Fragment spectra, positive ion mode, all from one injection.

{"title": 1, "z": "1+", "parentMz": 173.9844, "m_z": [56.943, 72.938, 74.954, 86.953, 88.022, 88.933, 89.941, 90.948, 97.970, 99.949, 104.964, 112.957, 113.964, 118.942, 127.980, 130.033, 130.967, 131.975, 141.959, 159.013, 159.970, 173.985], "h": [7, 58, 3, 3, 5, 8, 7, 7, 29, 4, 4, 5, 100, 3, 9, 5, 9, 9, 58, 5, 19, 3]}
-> Likely inorganic or metal-containing ion. Eluted at 15.6 min. Collision energy 30.

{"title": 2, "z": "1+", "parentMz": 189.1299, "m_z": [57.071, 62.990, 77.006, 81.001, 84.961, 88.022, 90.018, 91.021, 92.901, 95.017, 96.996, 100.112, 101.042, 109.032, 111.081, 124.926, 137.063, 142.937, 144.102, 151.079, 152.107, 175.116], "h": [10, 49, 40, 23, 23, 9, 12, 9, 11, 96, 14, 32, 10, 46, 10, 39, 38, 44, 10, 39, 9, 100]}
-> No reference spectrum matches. No confident formula. Fragments with one fitting formula: 111.081 C7H11O+. Eluted at 15.6 min. Collision energy 30.

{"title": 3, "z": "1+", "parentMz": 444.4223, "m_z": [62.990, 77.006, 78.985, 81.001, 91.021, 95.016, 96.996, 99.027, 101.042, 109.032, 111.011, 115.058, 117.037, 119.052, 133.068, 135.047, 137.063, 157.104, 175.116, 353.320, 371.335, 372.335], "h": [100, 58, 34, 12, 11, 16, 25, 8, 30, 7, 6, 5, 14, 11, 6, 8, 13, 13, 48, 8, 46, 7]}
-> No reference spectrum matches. Tentative formulas, best first: C27H58NOS+ (score 0.20, explains 48%). Eluted at 15.6 min. Collision energy 30.

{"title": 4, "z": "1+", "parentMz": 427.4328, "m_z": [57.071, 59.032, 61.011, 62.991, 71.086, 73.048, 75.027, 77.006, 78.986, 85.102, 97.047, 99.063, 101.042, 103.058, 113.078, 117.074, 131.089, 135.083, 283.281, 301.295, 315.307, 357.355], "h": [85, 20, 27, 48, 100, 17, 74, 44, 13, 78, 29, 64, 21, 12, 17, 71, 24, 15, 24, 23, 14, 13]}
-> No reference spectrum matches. No confident formula. Fragments with one fitting formula: 85.102 C6H13+, 71.086 C5H11+. Eluted at 15.6 min. Collision energy 30.

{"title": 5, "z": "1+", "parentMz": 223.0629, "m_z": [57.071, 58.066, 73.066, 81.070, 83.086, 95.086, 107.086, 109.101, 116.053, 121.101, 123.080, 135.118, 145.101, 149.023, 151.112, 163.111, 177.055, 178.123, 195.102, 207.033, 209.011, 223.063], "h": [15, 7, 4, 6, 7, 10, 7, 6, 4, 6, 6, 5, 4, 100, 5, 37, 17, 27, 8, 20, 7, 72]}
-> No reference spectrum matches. No confident formula. Fragments with one fitting formula: 107.086 C8H11+, 95.086 C7H11+, 83.086 C6H11+, 81.070 C6H9+, 58.066 C3H8N+. Eluted at 15.7 min. Collision energy 30.

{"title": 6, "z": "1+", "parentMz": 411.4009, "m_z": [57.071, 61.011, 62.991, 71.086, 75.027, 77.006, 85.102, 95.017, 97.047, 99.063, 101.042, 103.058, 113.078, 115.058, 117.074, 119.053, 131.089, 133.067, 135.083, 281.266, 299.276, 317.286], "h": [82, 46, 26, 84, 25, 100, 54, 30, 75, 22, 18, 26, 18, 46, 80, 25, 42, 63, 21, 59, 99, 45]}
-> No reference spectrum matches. No confident formula. Fragments with one fitting formula: 85.102 C6H13+, 71.086 C5H11+. Eluted at 15.6 min. Collision energy 30.

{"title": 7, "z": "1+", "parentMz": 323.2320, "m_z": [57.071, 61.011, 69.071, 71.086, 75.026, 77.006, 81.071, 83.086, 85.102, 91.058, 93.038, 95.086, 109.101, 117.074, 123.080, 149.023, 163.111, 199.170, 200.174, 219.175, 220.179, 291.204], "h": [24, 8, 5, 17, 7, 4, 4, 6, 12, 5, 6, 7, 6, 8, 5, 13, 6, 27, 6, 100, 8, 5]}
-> Ion formula probably C18H31N2O3+. This ion alone may not settle the call. Eluted at 15.5 min. Collision energy 30.
Fragment ions: 219.175 C15H23O+; 199.170 C12H23O2+; 149.023 C8H5O3+; 123.080 C8H11O+; 109.101 C8H13+; 95.086 C7H11+; 85.102 C6H13+; 83.086 C6H11+; 81.071 C6H9+; 71.086 C5H11+; 69.071 C5H9+; 57.071 C4H9+

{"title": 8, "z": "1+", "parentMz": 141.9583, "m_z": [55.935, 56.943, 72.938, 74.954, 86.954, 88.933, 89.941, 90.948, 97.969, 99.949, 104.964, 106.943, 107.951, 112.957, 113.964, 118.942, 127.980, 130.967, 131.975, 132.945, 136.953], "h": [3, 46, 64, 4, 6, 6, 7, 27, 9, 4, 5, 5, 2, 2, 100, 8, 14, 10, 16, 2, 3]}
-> Likely inorganic or metal-containing ion. Eluted at 15.6 min. Collision energy 30.

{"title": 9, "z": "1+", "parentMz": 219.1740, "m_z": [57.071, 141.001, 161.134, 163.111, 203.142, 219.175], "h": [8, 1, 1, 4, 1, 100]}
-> Likely formula C15H22O ([M+H]+, ion C15H23O+). A better scan would help confirm this. Eluted at 15.6 min. Collision energy 30.
Fragment ions: 219.175 C15H23O+ (precursor); 161.134 C12H17+ (C3H6O lost); 57.071 C4H9+
Structure candidates, most likely first: 3,5-Di-tert-butylbenzaldehyde, CC(C)(C)c1cc(C=O)cc(C(C)(C)C)c1 as [M+H]+ (0.31); 3,5-Di-tert-butyl-4-hydroxybenzyl alcohol, CC(C)(C)c1cc(CO)cc(C(C)(C)C)c1O as [M+H-H2O]+ (0.07); something else (0.62)

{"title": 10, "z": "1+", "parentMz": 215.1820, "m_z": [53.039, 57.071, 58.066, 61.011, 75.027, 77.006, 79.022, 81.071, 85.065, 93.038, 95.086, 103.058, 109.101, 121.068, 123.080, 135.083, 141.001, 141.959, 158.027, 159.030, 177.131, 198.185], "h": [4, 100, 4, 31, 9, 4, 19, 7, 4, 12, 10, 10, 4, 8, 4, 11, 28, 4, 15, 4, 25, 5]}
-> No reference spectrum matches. No confident formula. Fragments with one fitting formula: 95.086 C7H11+, 81.071 C6H9+. Eluted at 15.6 min. Collision energy 30.

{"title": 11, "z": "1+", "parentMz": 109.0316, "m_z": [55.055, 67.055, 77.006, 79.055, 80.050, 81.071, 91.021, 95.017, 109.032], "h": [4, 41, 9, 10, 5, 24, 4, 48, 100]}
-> Ion formula probably C3H9O2S+. This spectrum alone may not be enough to confirm it. Eluted at 15.7 min. Collision energy 30.

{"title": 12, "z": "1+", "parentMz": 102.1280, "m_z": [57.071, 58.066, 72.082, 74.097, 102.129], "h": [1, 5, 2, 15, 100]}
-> Likely Triethylamine, CCN(CC)CC (C6H15N, [M+H]+). Class: Organonitrogen compounds. Eluted at 15.6 min. Collision energy 30.
Fragment ions: 102.129 C6H16N+ (precursor); 74.097 C4H12N+ (C2H4 lost); 72.082 C4H10N+ (C2H6 lost); 58.066 C3H8N+ (C3H8 lost); 57.071 C4H9+ (C2H7N lost)
Structure candidates for C6H15N [M+H]+, most likely first: Triethylamine, CCN(CC)CC (0.78); something else (0.22)

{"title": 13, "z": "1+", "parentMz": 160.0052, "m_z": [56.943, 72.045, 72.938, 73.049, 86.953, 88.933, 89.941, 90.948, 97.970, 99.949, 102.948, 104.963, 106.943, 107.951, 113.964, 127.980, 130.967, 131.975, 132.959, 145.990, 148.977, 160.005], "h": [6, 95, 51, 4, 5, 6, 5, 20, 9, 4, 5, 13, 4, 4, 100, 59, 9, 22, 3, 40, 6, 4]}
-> Likely inorganic or metal-containing ion. Eluted at 15.6 min. Collision energy 30.

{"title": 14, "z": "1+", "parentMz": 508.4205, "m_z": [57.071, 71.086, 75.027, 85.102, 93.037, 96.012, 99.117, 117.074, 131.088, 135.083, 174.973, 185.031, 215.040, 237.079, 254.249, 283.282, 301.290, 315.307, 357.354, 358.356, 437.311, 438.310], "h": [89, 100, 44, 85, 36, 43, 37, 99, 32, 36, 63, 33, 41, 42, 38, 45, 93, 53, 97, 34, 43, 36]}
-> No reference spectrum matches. No confident formula. Fragments with one fitting formula: 99.117 C7H15+, 85.102 C6H13+, 71.086 C5H11+. Eluted at 15.6 min. Collision energy 30.

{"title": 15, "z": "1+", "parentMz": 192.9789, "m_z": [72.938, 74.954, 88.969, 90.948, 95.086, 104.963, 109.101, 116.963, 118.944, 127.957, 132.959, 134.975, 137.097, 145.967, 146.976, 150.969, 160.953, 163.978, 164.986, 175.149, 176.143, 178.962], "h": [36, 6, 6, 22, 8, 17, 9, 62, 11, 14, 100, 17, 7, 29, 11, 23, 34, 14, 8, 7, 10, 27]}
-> Likely inorganic or metal-containing ion. Eluted at 15.6 min. Collision energy 30.

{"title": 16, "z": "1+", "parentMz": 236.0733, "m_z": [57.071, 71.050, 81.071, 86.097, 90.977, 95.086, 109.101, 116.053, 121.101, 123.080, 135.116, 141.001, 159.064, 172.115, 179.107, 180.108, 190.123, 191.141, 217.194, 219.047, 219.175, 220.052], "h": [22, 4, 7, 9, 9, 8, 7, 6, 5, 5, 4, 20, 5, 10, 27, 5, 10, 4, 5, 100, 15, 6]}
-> Ion formula probably C12H14NO2S+. Eluted at 15.6 min. Collision energy 30.

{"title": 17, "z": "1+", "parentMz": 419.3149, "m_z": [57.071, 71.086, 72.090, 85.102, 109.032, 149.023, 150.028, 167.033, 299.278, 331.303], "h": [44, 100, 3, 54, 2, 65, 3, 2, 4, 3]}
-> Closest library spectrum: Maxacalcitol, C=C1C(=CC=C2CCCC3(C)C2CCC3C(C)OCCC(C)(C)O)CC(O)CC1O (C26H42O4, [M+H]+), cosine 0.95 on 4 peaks; too weak to name it. Tentative formulas, best first: C26H43O4+ (score 0.91, explains 53%). Assuming C26H43O4+: main product ions: 149.023 C8H5O3+, 85.102 C6H13+, 71.086 C5H11+, 57.071 C4H9+. Eluted at 15.6 min. Collision energy 30.

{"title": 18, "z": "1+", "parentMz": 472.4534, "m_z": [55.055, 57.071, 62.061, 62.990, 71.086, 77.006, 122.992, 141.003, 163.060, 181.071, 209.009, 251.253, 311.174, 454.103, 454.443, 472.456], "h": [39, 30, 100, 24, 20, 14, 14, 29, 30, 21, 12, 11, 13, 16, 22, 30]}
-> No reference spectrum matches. No confident formula. Fragments with one fitting formula: 71.086 C5H11+, 57.071 C4H9+. Eluted at 15.7 min. Collision energy 30.

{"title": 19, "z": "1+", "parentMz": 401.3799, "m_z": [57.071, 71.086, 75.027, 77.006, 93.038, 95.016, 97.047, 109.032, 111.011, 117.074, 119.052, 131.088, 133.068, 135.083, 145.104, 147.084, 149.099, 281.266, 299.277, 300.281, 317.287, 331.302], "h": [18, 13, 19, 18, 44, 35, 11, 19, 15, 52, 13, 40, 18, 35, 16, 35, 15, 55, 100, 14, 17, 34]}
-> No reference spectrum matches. No confident formula. Fragments with one fitting formula: 71.086 C5H11+. Eluted at 15.7 min. Collision energy 30.

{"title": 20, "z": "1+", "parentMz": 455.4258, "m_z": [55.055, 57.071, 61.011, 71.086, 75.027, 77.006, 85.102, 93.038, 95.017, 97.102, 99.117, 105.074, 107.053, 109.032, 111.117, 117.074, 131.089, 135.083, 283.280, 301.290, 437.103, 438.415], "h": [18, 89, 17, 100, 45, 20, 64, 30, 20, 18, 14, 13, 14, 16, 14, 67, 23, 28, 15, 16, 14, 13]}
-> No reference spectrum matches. No confident formula. Fragments with one fitting formula: 111.117 C8H15+, 99.117 C7H15+, 97.102 C7H13+, 85.102 C6H13+, 71.086 C5H11+. Eluted at 15.6 min. Collision energy 30.

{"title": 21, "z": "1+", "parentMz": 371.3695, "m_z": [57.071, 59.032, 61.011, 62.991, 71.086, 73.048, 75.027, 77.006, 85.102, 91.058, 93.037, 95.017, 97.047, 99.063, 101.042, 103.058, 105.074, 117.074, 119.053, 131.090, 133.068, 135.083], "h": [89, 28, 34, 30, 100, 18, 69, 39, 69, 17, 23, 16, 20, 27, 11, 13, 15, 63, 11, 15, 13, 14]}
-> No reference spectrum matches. No confident formula. Fragments with one fitting formula: 85.102 C6H13+, 71.086 C5H11+. Eluted at 15.5 min. Collision energy 30.

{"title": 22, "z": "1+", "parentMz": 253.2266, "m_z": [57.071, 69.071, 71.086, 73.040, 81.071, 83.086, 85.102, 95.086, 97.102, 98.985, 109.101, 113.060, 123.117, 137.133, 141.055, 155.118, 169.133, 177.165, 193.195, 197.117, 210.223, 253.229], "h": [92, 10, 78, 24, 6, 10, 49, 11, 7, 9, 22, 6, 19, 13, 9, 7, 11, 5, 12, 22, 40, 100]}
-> Ion formula probably C15H29N2O+. This spectrum alone may not be enough to confirm it. Eluted at 15.5 min. Collision energy 30.
Fragment ions: 253.229 C15H29N2O+ (precursor); 210.223 C14H28N+ (HNCO lost); 193.195 C14H25+ (CH4N2O lost); 177.165 C13H21+ (C2H8N2O lost); 155.118 C8H15N2O+ (C7H14 lost); 137.133 C10H17+; 123.117 C9H15+; 109.101 C8H13+; 97.102 C7H13+; 95.086 C7H11+; 85.102 C6H13+; 83.086 C6H11+; 81.071 C6H9+; 73.040 C2H5N2O+; 71.086 C5H11+; 69.071 C5H9+; 57.071 C4H9+

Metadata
Sample origin: Homo sapiens
Instrument: Agilent 6545 QTOF
This injection: material: breast cancer cells; strain: MDA-MB-231; genotype: KDM2B knockdown (shKDM2B); extract: 80% methanol; chromatography: Reversed phase; Agilent InfityLab Poroshell 120 SB-C18 (100 x 2.1mm, 2.7um)
Study: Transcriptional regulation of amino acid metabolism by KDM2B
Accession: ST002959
